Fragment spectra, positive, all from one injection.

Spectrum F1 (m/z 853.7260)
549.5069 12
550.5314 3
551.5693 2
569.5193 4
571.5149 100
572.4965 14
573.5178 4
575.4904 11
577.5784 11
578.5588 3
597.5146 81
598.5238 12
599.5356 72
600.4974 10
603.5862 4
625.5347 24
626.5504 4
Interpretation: Composition C53H98NaO6+; not identified further. This scan alone may not settle the call. Retention time: 1670 s.

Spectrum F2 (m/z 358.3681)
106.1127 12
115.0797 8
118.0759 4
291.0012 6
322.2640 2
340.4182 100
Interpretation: Best ion formula, uncertain: C22H48NO2+. Retention time: 1671 s.

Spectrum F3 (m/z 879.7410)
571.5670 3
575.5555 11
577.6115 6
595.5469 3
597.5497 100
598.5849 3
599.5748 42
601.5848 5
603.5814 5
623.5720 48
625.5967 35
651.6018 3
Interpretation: Composition C55H100NaO6+; not identified further. This scan alone may not settle the call. Retention time: 1673 s.

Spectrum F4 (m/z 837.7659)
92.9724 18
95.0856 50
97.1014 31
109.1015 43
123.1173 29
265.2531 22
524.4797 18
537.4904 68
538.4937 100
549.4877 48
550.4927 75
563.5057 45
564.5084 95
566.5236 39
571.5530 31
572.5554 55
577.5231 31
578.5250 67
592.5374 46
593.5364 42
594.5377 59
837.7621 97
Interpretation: Best ion formula, uncertain: C51H101N2O6+. This ion alone may not settle the call. Retention time: 1673 s.

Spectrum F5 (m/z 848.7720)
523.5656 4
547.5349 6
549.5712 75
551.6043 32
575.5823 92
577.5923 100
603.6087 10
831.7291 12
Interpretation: Best ion formula, uncertain: C53H102NO6+. This scan alone may not settle the call. Retention time: 1674 s.

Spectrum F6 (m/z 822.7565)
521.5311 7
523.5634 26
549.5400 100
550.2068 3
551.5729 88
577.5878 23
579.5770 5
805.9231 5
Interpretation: Best ion formula, uncertain: C51H100NO6+. This scan alone may not settle the call. Retention time: 1675 s.

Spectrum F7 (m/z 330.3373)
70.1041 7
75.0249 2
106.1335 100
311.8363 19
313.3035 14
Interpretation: Composition C20H44NO2+; not identified further. Some main peaks are unassigned, so the spectrum may be mixed. Retention time: 1675 s.

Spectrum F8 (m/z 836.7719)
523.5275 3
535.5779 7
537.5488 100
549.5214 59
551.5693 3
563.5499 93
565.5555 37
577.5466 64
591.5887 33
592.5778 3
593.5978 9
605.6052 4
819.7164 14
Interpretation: Best ion formula, uncertain: C52H102NO6+. This scan alone may not settle the call. Retention time: 1676 s.

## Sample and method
Sample origin: Homo sapiens
Instrument: LTQ Orbitrap Velos
Preparation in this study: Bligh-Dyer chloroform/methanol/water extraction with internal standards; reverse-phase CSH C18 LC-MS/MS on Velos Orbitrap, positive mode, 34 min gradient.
Strain: HEK293T
Material: cells
Time: 48 h
Treatment: viral protein orf7b plasmid
Title: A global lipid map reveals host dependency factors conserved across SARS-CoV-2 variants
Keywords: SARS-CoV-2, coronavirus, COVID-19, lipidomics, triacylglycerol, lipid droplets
